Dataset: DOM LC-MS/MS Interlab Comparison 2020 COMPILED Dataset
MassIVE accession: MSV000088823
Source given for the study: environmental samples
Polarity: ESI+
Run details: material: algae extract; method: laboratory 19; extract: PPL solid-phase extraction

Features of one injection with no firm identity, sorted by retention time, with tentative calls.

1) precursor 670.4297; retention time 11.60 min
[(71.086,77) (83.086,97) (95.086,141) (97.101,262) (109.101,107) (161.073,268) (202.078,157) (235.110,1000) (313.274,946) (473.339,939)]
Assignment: Formula candidates: C32H65NO11P+, score 0.76. Under C32H65NO11P+: assigned ions: 473.339 C26H50O5P+, 313.274 C19H37O3+, 235.110 C10H20O4P+, 109.101 C8H13+, 97.101 C7H13+, 95.086 C7H11+, 83.086 C6H11+, 71.086 C5H11+.

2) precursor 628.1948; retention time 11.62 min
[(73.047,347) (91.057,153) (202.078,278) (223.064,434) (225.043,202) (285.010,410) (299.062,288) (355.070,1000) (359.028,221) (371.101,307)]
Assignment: Reads as siloxane background ion.

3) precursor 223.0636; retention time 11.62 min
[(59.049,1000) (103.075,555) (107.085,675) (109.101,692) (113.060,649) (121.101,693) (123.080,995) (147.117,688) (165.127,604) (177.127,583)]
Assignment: Small ions: 113.060 C6H9O2+, 107.085 C8H11+, 103.075 C5H11O2+, 59.049 C3H7O+.

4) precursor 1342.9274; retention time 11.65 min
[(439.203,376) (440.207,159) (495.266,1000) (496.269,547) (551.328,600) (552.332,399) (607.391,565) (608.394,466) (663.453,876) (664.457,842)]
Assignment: The ion is C84H130NO8P2+. Another ion of the same compound would help confirm this. Some main peaks are unassigned, so the spectrum may be mixed.

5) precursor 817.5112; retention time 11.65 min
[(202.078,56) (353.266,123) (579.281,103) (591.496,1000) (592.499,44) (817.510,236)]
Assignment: A weak lead: SQDG 32:0, C41H78O12S, [M+Na]+.
Peaks: 817.510: precursor; 591.496: C35H68NaO5+; 579.281: C25H48NaO11S+; 353.266: C19H38NaO4+

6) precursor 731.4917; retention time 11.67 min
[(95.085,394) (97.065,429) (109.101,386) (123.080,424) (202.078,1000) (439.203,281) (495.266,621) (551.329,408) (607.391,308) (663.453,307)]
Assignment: Small ions: 109.101 C8H13+, 97.065 C6H9O+, 95.085 C7H11+.

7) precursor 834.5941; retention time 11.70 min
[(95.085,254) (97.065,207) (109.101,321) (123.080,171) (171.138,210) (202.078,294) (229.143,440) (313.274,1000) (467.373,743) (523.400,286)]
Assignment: C44H84NO13+; most likely C44H80O13 as [M+NH4]+. No structure assigned.
Peaks: 523.400: C31H55O6+; 467.373: C28H51O5+; 313.274: C19H37O3+; 229.143: C12H21O4+; 171.138: C10H19O2+; 109.101: C8H13+; 97.065: C6H9O+; 95.085: C7H11+

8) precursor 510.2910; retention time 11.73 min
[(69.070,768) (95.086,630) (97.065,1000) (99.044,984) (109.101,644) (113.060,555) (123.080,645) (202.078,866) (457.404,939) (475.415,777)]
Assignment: Small ions: 113.060 C6H9O2+, 109.101 C8H13+, 99.044 C5H7O2+, 97.065 C6H9O+, 95.086 C7H11+, 69.070 C5H9+.

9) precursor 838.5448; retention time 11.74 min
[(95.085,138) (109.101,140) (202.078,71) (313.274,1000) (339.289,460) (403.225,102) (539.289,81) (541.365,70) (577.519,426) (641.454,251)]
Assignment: Small ions: 109.101 C8H13+, 95.085 C7H11+.

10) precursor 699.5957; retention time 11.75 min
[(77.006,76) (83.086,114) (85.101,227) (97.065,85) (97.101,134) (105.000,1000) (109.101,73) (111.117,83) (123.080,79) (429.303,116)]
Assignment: Best ion formula, uncertain: C42H83O5S+.
Structure candidates for C42H82O5S [M+H]+, most likely first: octadecyl 3-(3-octadecoxy-3-oxopropyl)sulfinylpropanoate, CCCCCCCCCCCCCCCCCCOC(=O)CCS(=O)CCC(=O)OCCCCCCCCCCCCCCCCCC, p=23%; CC(C)CCCCCCCCCCCCCCCOC(=O)CC[S+]([O-])CCC(=O)OCCCCCCCCCCCCCCCC(C)C (in silico), p=3%; something else, p=74%
Peaks: 429.303: C24H45O4S+; 111.117: C8H15+; 109.101: C8H13+; 105.000: C3H5O2S+; 97.101: C7H13+; 97.065: C6H9O+; 85.101: C6H13+; 83.086: C6H11+; 77.006: C2H5OS+

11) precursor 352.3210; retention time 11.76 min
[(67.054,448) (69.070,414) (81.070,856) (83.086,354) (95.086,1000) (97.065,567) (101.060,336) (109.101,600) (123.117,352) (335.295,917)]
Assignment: C22H42NO2+; most likely C22H38O2 as [M+NH4]+. No structure assigned.
Peaks: 335.295: C22H39O2+ (loss of NH3); 109.101: C8H13+; 101.060: C5H9O2+; 97.065: C6H9O+; 95.086: C7H11+; 83.086: C6H11+; 81.070: C6H9+; 69.070: C5H9+; 67.054: C5H7+

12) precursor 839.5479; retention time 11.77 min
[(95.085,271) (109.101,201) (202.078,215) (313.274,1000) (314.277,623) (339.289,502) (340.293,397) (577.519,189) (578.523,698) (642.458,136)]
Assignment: C44H80NaO13+; most likely C44H80O13 as [M+Na]+. No structure assigned. Another ion of the same compound would help confirm this.
Peaks: 577.519: C37H69O4+; 339.289: C21H39O3+; 313.274: C19H37O3+; 109.101: C8H13+; 95.085: C7H11+

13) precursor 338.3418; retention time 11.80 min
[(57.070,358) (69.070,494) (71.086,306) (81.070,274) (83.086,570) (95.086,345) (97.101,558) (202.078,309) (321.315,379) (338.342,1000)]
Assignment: C22H44NO+; most likely C22H43NO as [M+H]+. No structure assigned. Class: Fatty Acyls.
Peaks: 338.342: precursor; 321.315: C22H41O+ (loss of NH3); 97.101: C7H13+; 95.086: C7H11+; 83.086: C6H11+; 81.070: C6H9+; 71.086: C5H11+; 69.070: C5H9+; 57.070: C4H9+

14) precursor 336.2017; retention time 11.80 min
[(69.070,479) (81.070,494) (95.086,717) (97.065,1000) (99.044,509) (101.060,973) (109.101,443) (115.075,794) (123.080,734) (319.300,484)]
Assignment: C15H30NO7+; most likely C15H26O7 as [M+NH4]+. No structure assigned.
Peaks: 115.075: C6H11O2+; 109.101: C8H13+; 101.060: C5H9O2+; 99.044: C5H7O2+; 97.065: C6H9O+; 95.086: C7H11+; 81.070: C6H9+; 69.070: C5H9+

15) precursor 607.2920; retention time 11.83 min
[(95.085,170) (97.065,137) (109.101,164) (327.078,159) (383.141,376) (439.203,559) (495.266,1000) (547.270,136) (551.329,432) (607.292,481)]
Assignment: Mass differences fit C2H4O2 to 547.270. Small ions: 109.101 C8H13+, 97.065 C6H9O+, 95.085 C7H11+.

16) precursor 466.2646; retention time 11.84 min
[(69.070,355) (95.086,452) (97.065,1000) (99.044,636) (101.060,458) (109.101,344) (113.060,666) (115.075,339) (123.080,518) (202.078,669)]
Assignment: C21H40NO10+; most likely C21H36O10 as [M+NH4]+. No structure assigned.
Peaks: 115.075: C6H11O2+; 113.060: C6H9O2+; 109.101: C8H13+; 101.060: C5H9O2+; 99.044: C5H7O2+; 97.065: C6H9O+; 95.086: C7H11+; 69.070: C5H9+

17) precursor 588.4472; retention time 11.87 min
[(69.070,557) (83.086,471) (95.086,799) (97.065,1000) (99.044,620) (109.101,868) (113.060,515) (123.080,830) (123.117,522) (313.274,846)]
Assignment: [M+NH4]+ of C32H58O8; a weak lead is CCCCCCCCCCCC(=O)OCC(COC(=O)CCCCCCCCCCC)OC(=O)CCC(=O)OC or something close to it. A better scan would help confirm this.
Peaks: 313.274: C19H37O3+; 113.060: C6H9O2+; 109.101: C8H13+; 99.044: C5H7O2+; 97.065: C6H9O+; 95.086: C7H11+; 83.086: C6H11+; 69.070: C5H9+

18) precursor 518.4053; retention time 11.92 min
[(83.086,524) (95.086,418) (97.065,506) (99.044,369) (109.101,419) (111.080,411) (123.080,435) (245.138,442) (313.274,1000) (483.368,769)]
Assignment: Best ion formula, uncertain: C28H56NO7+.
Peaks: 483.368: C28H51O6+ (loss of H2O + NH3); 313.274: C19H37O3+; 245.138: C12H21O5+; 111.080: C7H11O+; 109.101: C8H13+; 99.044: C5H7O2+; 97.065: C6H9O+; 95.086: C7H11+; 83.086: C6H11+

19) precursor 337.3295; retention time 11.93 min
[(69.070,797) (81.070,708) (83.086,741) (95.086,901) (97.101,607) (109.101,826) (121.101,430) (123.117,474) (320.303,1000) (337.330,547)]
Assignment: Best ion formula, uncertain: C22H42NO+. What was isolated is the M+1 isotope of that ion.

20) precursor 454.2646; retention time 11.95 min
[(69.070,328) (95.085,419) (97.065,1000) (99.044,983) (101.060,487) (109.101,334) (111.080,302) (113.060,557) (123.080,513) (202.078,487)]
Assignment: C20H40NO10+; most likely C20H36O10 as [M+NH4]+. No structure assigned.
Peaks: 113.060: C6H9O2+; 111.080: C7H11O+; 109.101: C8H13+; 101.060: C5H9O2+; 99.044: C5H7O2+; 97.065: C6H9O+; 95.085: C7H11+; 69.070: C5H9+

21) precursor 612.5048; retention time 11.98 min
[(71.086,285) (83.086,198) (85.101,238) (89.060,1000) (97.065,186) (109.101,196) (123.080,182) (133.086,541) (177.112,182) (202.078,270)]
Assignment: [M+NH4]+ of C32H66O9; a weak lead is CCCCCCCCCCCCCCCCOCCOCCOCCOCCOCCOCCOCCOCCO or something close to it.
Structure candidates for C32H66O9 [M+NH4]+, most likely first: CCCCCCCCCCCCCCCCOCCOCCOCCOCCOCCOCCOCCOCCO, p=29%; something else, p=71%
Peaks: 109.101: C8H13+; 97.065: C6H9O+; 85.101: C6H13+; 83.086: C6H11+; 71.086: C5H11+

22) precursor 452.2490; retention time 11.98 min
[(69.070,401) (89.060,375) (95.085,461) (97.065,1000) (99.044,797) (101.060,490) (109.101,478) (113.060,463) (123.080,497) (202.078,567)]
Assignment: Best ion formula, uncertain: C20H38NO10+. Another ion of the same compound would help confirm this.
Peaks: 113.060: C6H9O2+; 109.101: C8H13+; 101.060: C5H9O2+; 99.044: C5H7O2+; 97.065: C6H9O+; 95.085: C7H11+; 89.060: C4H9O2+; 69.070: C5H9+

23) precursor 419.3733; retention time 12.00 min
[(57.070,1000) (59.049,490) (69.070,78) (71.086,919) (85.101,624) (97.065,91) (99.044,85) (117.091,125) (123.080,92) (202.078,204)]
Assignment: Best ion formula, uncertain: C24H51O5+.
Structure candidates for C24H50O5 [M+H]+, most likely first: CCCCCCCCCCCCOCC(C)OCC(C)OCC(C)OCC(C)O, p=21%; 2-[2-[2-(2-dodecoxypropoxy)propoxy]propoxy]propan-1-ol, CCCCCCCCCCCCOC(C)COC(C)COC(C)COC(C)CO, p=5%; something else, p=74%
Peaks: 117.091: C6H13O2+; 99.044: C5H7O2+; 97.065: C6H9O+; 85.101: C6H13+; 71.086: C5H11+; 69.070: C5H9+; 59.049: C3H7O+; 57.070: C4H9+

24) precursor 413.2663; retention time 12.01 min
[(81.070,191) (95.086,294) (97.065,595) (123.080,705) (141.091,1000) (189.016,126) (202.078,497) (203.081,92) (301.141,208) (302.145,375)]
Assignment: [M+Na]+ of C24H38O4; a weak lead is Dioctyl Phthalate, CCCCCCCCOC(=O)c1ccccc1C(=O)OCCCCCCCC or something close to it. Class: Benzene and substituted derivatives. A better scan would help confirm this.
Structure candidates for C24H38O4 [M+Na]+, most likely first: Dioctyl Phthalate, CCCCCCCCOC(=O)c1ccccc1C(=O)OCCCCCCCC, p=51%; Diisooctyl phthalate, CC(C)CCCCCOC(=O)c1ccccc1C(=O)OCCCCCC(C)C, p=11%; CCCCCCC(C)OC(=O)c1ccccc1C(=O)OC(C)CCCCCC, p=3%; something else, p=35%
Peaks: 301.141: C16H22NaO4+; 189.016: C8H6NaO4+; 141.091: C8H13O2+; 97.065: C6H9O+; 95.086: C7H11+; 81.070: C6H9+

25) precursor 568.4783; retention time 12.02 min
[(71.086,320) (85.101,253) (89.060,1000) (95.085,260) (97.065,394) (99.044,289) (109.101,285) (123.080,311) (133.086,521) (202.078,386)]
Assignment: [M+NH4]+ of C30H62O8; a weak lead is CCCCCCCCCCCCCCCCOCCOCCOCCOCCOCCOCCOCCO or something close to it.
Structure candidates for C30H62O8 [M+NH4]+, most likely first: CCCCCCCCCCCCCCCCOCCOCCOCCOCCOCCOCCOCCO, p=31%; something else, p=69%
Peaks: 109.101: C8H13+; 99.044: C5H7O2+; 97.065: C6H9O+; 95.085: C7H11+; 85.101: C6H13+; 71.086: C5H11+

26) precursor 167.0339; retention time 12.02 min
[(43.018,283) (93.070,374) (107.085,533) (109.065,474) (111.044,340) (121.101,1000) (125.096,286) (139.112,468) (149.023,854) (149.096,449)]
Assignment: C8H7O4+; most likely C8H6O4 as [M+H]+. No structure assigned. Some main peaks are unassigned, so the spectrum may be mixed.

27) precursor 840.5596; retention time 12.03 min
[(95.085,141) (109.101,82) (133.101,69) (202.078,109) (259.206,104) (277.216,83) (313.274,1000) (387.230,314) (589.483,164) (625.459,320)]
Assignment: Small ions: 133.101 C10H13+, 109.101 C8H13+, 95.085 C7H11+.

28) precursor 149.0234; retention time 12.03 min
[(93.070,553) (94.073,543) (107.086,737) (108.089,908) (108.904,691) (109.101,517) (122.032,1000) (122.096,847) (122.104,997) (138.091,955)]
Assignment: No annotation.

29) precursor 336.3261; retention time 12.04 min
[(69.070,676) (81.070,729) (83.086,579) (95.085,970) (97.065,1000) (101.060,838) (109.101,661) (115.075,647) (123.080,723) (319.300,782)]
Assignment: C22H42NO+; most likely C22H41NO as [M+H]+. No structure assigned.
Peaks: 319.300: C22H39O+ (loss of NH3); 109.101: C8H13+; 97.065: C6H9O+; 95.085: C7H11+; 83.086: C6H11+; 81.070: C6H9+; 69.070: C5H9+

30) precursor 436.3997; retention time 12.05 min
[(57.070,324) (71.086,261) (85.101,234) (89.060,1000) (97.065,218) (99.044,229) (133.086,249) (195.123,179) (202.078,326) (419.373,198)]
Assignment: [M+NH4]+ of C24H50O5; a weak lead is 1-[2-[2-[2-(2-butoxyethoxy)ethoxy]ethoxy]ethoxy]dodecane, CCCCCCCCCCCCOCCOCCOCCOCCOCCCC or something close to it.
Structure candidates for C24H50O5 [M+NH4]+, most likely first: 1-[2-[2-[2-(2-butoxyethoxy)ethoxy]ethoxy]ethoxy]dodecane, CCCCCCCCCCCCOCCOCCOCCOCCOCCCC, p=36%; 2-[2-[2-(2-hexadecoxyethoxy)ethoxy]ethoxy]ethanol, CCCCCCCCCCCCCCCCOCCOCCOCCOCCO, p=4%; something else, p=60%
Peaks: 419.373: C24H51O5+ (loss of NH3); 195.123: C8H19O5+; 99.044: C5H7O2+; 97.065: C6H9O+; 85.101: C6H13+; 71.086: C5H11+; 57.070: C4H9+

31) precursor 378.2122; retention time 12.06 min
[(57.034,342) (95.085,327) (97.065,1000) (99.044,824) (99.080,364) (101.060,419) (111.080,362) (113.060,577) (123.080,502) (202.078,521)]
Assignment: C17H32NO8+; most likely C17H28O8 as [M+NH4]+. No structure assigned.
Structure candidates for C17H28O8 [M+NH4]+, most likely first: C(OCC(COCC1CO1)(COCC1CO1)COCC1CO1)C1CO1, p=13%; something else, p=87%
Peaks: 113.060: C6H9O2+; 111.080: C7H11O+; 101.060: C5H9O2+; 99.080: C6H11O+; 99.044: C5H7O2+; 97.065: C6H9O+; 95.085: C7H11+; 57.034: C3H5O+

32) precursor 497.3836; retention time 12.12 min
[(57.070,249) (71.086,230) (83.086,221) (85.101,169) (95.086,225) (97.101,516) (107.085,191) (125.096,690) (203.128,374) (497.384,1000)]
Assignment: Best ion formula, uncertain: C29H53O6+.
Peaks: 497.384: precursor; 203.128: C10H19O4+; 107.085: C8H11+; 97.101: C7H13+; 95.086: C7H11+; 85.101: C6H13+; 83.086: C6H11+; 71.086: C5H11+; 57.070: C4H9+

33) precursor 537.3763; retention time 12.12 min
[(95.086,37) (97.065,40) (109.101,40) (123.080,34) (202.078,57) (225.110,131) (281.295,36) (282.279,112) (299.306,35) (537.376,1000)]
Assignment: Best ion formula, uncertain: C29H54NaO7+.
Peaks: 537.376: precursor; 225.110: C10H18NaO4+; 109.101: C8H13+; 97.065: C6H9O+; 95.086: C7H11+

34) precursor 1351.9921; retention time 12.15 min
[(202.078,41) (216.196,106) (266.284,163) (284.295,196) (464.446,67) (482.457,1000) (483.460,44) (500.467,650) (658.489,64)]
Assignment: C72H139N2O20+; most likely C36H69NO10 as [2M+H]+. No structure assigned. Another ion of the same compound would help confirm this.
Peaks: 500.467: C30H62NO4+; 482.457: C30H60NO3+; 464.446: C30H58NO2+; 284.295: C18H38NO+; 266.284: C18H36N+; 216.196: C12H26NO2+
